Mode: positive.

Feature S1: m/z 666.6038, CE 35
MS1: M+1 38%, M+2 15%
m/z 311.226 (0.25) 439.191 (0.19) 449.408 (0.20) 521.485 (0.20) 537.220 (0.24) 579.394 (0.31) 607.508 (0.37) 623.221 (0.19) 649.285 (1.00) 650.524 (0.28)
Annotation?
Best ion formula, uncertain: C41H80NO5+. A better scan would help confirm this. Much of the strong signal is not assigned to this ion. It comes off at 5668 s.

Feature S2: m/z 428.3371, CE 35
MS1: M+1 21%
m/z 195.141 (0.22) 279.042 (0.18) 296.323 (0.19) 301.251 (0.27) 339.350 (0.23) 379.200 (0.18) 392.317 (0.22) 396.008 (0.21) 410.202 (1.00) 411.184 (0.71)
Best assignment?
Best ion formula, uncertain: C24H46NO5+. A better scan would help confirm this. Much of the strong signal is not assigned to this ion. It comes off at 5428 s.

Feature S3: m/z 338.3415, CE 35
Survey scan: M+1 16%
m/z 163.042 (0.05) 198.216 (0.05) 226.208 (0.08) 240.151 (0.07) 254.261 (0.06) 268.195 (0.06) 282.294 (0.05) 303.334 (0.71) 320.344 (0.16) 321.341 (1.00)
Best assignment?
Best ion formula, uncertain: C22H44NO+. It comes off at 5296 s.

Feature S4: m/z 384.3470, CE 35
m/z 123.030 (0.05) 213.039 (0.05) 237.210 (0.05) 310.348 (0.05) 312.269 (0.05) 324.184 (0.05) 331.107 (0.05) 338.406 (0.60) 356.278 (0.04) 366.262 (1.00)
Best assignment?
Best ion formula, uncertain: C23H46NO3+. Much of the strong signal is not assigned to this ion. It comes off at 5453 s.

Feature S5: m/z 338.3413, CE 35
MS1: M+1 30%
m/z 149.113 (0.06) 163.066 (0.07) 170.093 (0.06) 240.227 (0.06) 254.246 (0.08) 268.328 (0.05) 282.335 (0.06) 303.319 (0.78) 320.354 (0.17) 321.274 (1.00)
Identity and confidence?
Best ion formula, uncertain: C22H44NO+. The call may need more than this one scan. Much of the strong signal is not assigned to this ion. It comes off at 5323 s.

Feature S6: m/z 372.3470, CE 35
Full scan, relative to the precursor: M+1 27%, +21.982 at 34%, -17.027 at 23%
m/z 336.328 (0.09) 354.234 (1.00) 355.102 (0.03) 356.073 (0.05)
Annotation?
Best ion formula, uncertain: C22H46NO3+. Much of the strong signal is not assigned to this ion. It comes off at 5618 s.

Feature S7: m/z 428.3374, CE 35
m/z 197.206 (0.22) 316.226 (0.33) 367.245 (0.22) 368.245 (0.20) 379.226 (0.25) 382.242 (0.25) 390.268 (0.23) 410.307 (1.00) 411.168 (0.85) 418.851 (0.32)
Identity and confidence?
Best ion formula, uncertain: C24H46NO5+. A better scan would help confirm this. Much of the strong signal is not assigned to this ion. It comes off at 5398 s.

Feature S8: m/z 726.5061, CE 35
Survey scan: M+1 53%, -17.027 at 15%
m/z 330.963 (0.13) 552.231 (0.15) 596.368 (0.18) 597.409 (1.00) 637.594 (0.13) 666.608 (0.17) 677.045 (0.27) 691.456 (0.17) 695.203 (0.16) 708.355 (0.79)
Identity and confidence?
Best ion formula, uncertain: C40H73NO8P+. Much of the strong signal is not assigned to this ion. It comes off at 5599 s.

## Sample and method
Mass spectrometer: LTQ-FT (Thermo Fisher Scientific)
Sample: blank injection
Project: LC-MS analysis of parsley
Repository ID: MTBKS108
